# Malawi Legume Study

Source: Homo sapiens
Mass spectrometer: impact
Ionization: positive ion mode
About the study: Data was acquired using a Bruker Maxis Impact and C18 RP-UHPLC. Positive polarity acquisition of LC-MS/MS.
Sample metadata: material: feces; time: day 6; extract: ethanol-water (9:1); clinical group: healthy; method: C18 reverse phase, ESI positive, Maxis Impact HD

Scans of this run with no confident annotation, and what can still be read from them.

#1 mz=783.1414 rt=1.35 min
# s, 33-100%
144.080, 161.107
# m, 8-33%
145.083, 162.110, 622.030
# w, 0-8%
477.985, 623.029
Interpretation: Fragments with one fitting formula: 161.107 C10H13N2+, 144.080 C10H10N+.

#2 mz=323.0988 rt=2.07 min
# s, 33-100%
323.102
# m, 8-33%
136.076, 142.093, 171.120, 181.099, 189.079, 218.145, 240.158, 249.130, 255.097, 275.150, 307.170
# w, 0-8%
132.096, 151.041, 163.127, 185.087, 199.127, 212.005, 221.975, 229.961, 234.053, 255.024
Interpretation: Fragments with one fitting formula: 136.076 C8H10NO+.

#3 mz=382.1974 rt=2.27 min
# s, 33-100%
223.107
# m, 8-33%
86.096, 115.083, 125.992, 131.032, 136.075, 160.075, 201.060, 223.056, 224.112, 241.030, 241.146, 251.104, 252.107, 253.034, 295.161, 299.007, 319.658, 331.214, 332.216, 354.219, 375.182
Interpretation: Ion formula probably C18H28N3O6+. (p = 0.70).
Possible structures for C18H27N3O6 [M+H]+ (probability): Tyr-Ser-Leu, CC(C)CC(NC(=O)C(CO)NC(=O)C(N)Cc1ccc(O)cc1)C(=O)O 19%; Ser-Tyr-Ile, CCC(C)C(NC(=O)C(Cc1ccc(O)cc1)NC(=O)C(N)CO)C(=O)O 9%; Ser-Tyr-Leu, CC(C)CC(NC(=O)C(Cc1ccc(O)cc1)NC(=O)C(N)CO)C(=O)O 8%; Tyr-Ser-Ile, CCC(C)C(NC(=O)C(CO)NC(=O)C(N)Cc1ccc(O)cc1)C(=O)O 4%; Leu-Ser-Tyr, CC(C)CC(N)C(=O)NC(CO)C(=O)NC(Cc1ccc(O)cc1)C(=O)O 3%; not listed 57%
Peak formulas, by exact mass: 223.107 C11H15N2O3+; 160.075 C10H10NO+; 136.075 C8H10NO+; 86.096 C5H12N+

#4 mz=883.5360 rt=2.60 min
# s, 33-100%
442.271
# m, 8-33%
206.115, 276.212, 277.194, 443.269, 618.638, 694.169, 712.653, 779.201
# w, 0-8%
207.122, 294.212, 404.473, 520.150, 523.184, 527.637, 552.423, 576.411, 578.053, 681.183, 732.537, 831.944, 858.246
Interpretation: Ion formula probably C50H71N6O8+. A better scan would help confirm this. (p = 0.88).
Peak formulas, by exact mass: 576.411 C31H54N5O5+; 552.423 C27H58N3O8+; 523.184 C26H27N4O8+; 443.269 C29H35N2O2+; 442.271 C25H36N3O4+; 277.194 C21H25+

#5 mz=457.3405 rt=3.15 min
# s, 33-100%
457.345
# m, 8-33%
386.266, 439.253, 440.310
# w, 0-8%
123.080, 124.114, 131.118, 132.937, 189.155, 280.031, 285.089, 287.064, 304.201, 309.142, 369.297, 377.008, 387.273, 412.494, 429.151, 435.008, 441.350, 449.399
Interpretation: Ion formula probably C28H45N2O3+. A better scan would help confirm this.

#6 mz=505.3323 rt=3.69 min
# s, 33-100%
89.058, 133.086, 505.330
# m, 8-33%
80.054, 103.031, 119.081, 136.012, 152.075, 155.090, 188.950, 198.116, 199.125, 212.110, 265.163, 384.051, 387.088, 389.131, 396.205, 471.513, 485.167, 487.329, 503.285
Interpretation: Fragments with one fitting formula: 133.086 C6H13O3+, 119.081 C4H11N2O2+.

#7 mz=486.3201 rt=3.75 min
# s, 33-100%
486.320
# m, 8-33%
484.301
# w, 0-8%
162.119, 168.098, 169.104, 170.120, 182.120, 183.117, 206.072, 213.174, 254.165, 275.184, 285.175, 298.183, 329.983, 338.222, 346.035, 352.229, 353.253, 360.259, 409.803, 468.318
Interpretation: No confident match or formula.

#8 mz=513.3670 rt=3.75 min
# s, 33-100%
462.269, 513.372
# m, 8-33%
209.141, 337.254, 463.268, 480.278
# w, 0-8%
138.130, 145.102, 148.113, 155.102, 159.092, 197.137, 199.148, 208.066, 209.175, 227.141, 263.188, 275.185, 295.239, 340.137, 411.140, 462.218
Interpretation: Fragments with one fitting formula: 159.092 C10H11N2+, 145.102 C11H13+.

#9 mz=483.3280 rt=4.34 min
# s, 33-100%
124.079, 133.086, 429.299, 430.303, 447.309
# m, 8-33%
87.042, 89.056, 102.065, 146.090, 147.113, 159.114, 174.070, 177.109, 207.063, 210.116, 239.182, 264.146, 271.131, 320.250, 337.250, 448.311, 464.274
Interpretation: Losses from the precursor: 2 H2O to 447.309. Fragments with one fitting formula: 147.113 C6H15N2O2+.

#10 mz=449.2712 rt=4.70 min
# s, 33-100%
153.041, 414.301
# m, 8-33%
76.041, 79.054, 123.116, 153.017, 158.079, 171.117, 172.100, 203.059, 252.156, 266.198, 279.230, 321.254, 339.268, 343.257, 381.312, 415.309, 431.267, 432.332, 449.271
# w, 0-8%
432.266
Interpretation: Fragments with one fitting formula: 171.117 C13H15+, 123.116 C9H15+, 79.054 C6H7+.

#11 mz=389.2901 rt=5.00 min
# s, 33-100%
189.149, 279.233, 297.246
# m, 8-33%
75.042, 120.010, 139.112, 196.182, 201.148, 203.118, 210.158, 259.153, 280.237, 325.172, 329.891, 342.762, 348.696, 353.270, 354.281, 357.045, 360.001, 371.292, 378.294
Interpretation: Ion formula probably C21H41O6+. (p = 0.55).
Peak formulas, by exact mass: 353.270 C21H37O4+ (2 H2O lost); 279.233 C18H31O2+; 189.149 C10H21O3+; 139.112 C9H15O+

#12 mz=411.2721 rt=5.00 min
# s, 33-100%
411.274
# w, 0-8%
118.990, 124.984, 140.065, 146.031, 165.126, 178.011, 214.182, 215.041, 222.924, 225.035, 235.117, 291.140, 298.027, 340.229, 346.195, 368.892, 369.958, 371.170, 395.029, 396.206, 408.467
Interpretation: Ion formula probably C21H40NaO6+. This ion alone may not settle the call.

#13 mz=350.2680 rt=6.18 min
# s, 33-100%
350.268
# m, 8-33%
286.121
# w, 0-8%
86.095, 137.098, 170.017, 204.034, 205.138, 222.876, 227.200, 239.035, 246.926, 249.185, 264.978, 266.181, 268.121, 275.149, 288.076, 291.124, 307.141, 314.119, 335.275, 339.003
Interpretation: The ion is C19H37NNaO3+. This ion alone may not settle the call.

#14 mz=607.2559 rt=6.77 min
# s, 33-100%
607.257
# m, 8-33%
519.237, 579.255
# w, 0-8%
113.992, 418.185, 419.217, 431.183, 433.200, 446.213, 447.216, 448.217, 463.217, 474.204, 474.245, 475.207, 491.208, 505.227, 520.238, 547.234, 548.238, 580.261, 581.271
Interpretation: Ion formula probably C35H35N4O6+.

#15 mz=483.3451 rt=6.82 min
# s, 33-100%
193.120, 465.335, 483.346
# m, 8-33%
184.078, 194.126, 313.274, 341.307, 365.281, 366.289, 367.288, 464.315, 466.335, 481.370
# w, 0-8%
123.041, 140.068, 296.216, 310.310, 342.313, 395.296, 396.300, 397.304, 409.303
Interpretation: Ion formula probably C29H48NaO4+. (p = 0.53).
Peak formulas, by exact mass: 483.346 C29H48NaO4+ precursor; 465.335 C29H46NaO3+ (H2O lost); 396.300 C25H41NaO2+•; 395.296 C27H39O2+ (C2H9NaO2 lost); 366.289 C24H39NaO+•; 365.281 C24H38NaO+; 341.307 C21H41O3+; 313.274 C19H37O3+; 193.120 C10H18NaO2+; 123.041 C5H8NaO2+

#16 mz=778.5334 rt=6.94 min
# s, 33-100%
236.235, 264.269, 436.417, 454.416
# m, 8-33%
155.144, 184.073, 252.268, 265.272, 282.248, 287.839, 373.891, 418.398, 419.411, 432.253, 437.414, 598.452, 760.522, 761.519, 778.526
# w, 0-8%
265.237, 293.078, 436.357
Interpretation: Ion C40H76NO13+, likely [M+H]+ of C40H75NO13; structure open. (p = 0.90).
Peak formulas, by exact mass: 778.526 C40H76NO13+ precursor; 760.522 C40H74NO12+ (H2O lost); 598.452 C30H64NO10+; 436.417 C28H54NO2+; 264.269 C18H34N+; 252.268 C17H34N+; 184.073 C9H12O4+•

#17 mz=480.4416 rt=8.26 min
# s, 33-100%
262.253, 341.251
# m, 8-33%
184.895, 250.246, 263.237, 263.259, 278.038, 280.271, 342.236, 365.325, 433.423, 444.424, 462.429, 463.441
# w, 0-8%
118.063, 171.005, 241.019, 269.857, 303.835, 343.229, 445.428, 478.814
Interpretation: Likely the lipid Cer 30:2;O2 (C30H57NO3, [M+H]+). (p = 0.74).
Peak formulas, by exact mass: 462.429 C30H56NO2+ (H2O lost); 263.237 C18H31O+; 262.253 C18H32N+

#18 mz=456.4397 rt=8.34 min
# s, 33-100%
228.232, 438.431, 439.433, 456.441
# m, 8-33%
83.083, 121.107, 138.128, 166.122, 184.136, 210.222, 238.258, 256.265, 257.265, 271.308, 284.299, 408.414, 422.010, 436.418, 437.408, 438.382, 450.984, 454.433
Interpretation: Ion formula probably C28H58NO3+.
